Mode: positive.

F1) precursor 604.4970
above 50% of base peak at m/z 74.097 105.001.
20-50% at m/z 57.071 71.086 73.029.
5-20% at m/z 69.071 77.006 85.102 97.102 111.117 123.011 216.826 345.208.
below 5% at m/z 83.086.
Best ion formula, uncertain: C34H70NO5S+. Confidence 0.64. Eluted at 748 s.
Fragment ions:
57.071: C4H9+
69.071: C5H9+
71.086: C5H11+
73.029: C3H5O2+
77.006: C2H5OS+
83.086: C6H11+
85.102: C6H13+
97.102: C7H13+
105.001: C3H5O2S+
111.117: C8H15+
123.011: C3H7O3S+

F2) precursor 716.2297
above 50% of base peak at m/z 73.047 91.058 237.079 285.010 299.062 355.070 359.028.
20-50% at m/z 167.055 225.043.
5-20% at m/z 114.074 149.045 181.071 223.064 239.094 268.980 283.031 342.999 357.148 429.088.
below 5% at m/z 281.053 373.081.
Likely siloxane background ion. Confidence 0.95. Eluted at 742 s.

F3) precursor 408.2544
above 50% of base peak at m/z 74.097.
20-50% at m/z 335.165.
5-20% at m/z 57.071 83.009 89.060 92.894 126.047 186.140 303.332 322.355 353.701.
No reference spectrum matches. Candidate ion formulas, none certain: C26H34NO3+ 0.41. Fragments with one fitting formula: 89.060 C4H9O2+, 74.097 C4H12N+. Eluted at 737 s.

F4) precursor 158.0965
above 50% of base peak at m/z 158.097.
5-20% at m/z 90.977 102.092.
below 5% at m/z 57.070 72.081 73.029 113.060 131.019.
Best ion formula, uncertain: C11H12N+. Possibly formed in the source. Eluted at 741 s.

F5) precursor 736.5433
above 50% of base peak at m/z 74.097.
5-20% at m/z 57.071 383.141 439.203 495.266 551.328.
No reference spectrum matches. Candidate ion formulas, none certain: C46H75NO4P+ 0.16. Fragments with one fitting formula: 74.097 C4H12N+, 57.071 C4H9+. Eluted at 702 s.

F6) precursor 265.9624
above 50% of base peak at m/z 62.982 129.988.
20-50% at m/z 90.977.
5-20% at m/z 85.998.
Likely inorganic or metal-containing ion. Confidence 0.80. Eluted at 710 s.

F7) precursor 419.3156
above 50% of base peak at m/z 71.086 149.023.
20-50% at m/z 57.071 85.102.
C26H43O4+; most likely C26H42O4 as [M+H]+. No structure assigned. Likely class: Benzene and substituted derivatives. Confidence 0.99. Eluted at 702 s.
Fragment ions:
57.071: C4H9+
71.086: C5H11+
85.102: C6H13+
149.023: C8H5O3+
Chance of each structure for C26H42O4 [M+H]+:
Diisononyl phthalate, CC(C)CCCCCCOC(=O)c1ccccc1C(=O)OCCCCCCC(C)C, p=0.30
Bis(3,5,5-trimethylhexyl) phthalate, CC(CCOC(=O)c1ccccc1C(=O)OCCC(C)CC(C)(C)C)CC(C)(C)C, p=0.05
bis(2,4-dimethylheptyl) benzene-1,2-dicarboxylate, CCCC(C)CC(C)COC(=O)c1ccccc1C(=O)OCC(C)CC(C)CCC, p=0.03
not listed, p=0.62

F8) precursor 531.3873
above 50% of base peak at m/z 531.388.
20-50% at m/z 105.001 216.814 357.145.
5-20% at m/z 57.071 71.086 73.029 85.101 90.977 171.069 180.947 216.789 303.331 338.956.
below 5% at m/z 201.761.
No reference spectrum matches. Formula: undetermined. Fragments with one fitting formula: 85.101 C6H13+, 73.029 C3H5O2+, 71.086 C5H11+. Eluted at 751 s.

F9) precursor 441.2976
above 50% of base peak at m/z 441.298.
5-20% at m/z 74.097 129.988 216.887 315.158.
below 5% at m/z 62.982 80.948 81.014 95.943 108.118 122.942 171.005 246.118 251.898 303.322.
C26H42NaO4+; most likely C26H42O4 as [M+Na]+. No structure assigned. Eluted at 708 s.

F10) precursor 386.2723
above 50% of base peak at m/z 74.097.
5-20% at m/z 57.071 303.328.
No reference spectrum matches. Candidate ion formulas, none certain: C21H40NO3S+ 0.63. If right, neutral C21H39NO3S, [M+H]+. Under C21H40NO3S+: main product ions: 74.097 C4H12N+, 57.071 C4H9+. Eluted at 711 s.

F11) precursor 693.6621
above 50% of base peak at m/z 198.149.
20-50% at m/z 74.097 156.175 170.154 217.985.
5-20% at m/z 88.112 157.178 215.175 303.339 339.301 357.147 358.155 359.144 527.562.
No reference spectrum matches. Formula: undetermined. Fragments with one fitting formula: 170.154 C10H20NO+, 156.175 C10H22N+, 88.112 C5H14N+, 74.097 C4H12N+. Eluted at 745 s.

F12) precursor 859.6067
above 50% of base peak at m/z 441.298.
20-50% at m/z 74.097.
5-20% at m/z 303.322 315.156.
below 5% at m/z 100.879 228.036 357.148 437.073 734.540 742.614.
[2M+Na]+ of C26H42O4; a weak lead is Diisononyl phthalate, CC(C)CCCCCCOC(=O)c1ccccc1C(=O)OCCCCCCC(C)C or something close to it. Likely class: Benzene and substituted derivatives. Another ion of the same compound would help confirm this. Confidence 0.53. Eluted at 702 s.
Fragment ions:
357.148: C22H22NaO3+
441.298: C26H42NaO4+

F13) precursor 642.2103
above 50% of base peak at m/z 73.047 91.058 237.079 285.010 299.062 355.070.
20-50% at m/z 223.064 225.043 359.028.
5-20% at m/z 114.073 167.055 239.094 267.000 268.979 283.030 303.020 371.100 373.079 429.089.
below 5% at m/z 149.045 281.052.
Likely siloxane background ion. Confidence 0.95. Eluted at 705 s.

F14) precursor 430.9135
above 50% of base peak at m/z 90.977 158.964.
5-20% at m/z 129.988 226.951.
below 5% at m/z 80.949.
Probably not a sample metabolite as such: salt cluster ion, C6H6O12Na7+. Confidence 0.84. Eluted at 717 s.

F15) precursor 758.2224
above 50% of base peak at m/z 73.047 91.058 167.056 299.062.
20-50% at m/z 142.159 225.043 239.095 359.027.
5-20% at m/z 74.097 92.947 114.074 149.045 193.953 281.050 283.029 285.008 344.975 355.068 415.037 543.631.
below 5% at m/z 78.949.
Likely siloxane background ion. Confidence 0.95. Eluted at 757 s.

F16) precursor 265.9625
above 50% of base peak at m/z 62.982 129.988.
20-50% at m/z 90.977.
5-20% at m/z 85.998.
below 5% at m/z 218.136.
Likely inorganic or metal-containing ion. Confidence 0.80. Eluted at 744 s.

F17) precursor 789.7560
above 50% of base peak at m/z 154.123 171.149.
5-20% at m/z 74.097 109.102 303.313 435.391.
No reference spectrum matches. Formula: undetermined. Fragments with one fitting formula: 171.149 C9H19N2O+, 154.123 C9H16NO+, 109.102 C8H13+, 74.097 C4H12N+. Eluted at 722 s.

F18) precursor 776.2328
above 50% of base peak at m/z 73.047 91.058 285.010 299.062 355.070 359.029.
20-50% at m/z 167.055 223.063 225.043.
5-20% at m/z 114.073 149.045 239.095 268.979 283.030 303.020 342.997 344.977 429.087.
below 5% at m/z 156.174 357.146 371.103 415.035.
Likely siloxane background ion. Confidence 0.95. Eluted at 716 s.

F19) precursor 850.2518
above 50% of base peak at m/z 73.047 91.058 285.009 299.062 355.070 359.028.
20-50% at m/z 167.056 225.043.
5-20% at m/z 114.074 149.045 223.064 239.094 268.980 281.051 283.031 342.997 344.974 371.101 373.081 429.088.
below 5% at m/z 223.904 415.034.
Likely siloxane background ion. Confidence 0.95. Eluted at 756 s.

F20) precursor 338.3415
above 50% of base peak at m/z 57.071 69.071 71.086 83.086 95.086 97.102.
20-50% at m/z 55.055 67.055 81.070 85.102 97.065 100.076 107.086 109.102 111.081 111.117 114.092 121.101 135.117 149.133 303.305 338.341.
C22H44NO+; most likely C22H43NO as [M+H]+. No structure assigned. Likely class: Fatty Acyls. Confidence 0.94. Eluted at 704 s.
Fragment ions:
55.055: C4H7+
57.071: C4H9+
67.055: C5H7+
69.071: C5H9+
71.086: C5H11+
81.070: C6H9+
83.086: C6H11+
85.102: C6H13+
95.086: C7H11+
97.065: C6H9O+
97.102: C7H13+
100.076: C5H10NO+
107.086: C8H11+
109.102: C8H13+
111.081: C7H11O+
111.117: C8H15+
114.092: C6H12NO+
121.101: C9H13+
135.117: C10H15+
149.133: C11H17+
303.305: C22H39+ (H2O + NH3 lost)
338.341: C22H44NO+ (precursor)

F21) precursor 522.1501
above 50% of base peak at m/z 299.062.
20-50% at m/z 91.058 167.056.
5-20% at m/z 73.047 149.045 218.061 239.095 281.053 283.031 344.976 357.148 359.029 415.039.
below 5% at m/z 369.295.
Likely siloxane background ion. Confidence 0.95. Eluted at 758 s.

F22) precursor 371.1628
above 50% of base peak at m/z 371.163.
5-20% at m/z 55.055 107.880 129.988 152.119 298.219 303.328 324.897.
Likely siloxane background ion. This scan alone may not settle the call. Confidence 0.93. Eluted at 719 s.

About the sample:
Source given for the study: environmental samples
MS platform: Q Exactive HF
Preparation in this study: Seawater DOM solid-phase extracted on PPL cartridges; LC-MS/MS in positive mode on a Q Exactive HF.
Run details: setting: incubation experiment E1; method: LC-MS/MS positive mode, Q Exactive HF; extract: PPL solid-phase extraction; material: seawater dissolved organic matter
Dataset: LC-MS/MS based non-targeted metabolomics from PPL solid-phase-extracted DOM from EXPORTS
Tags: DOM, LC-MS/MS
MassIVE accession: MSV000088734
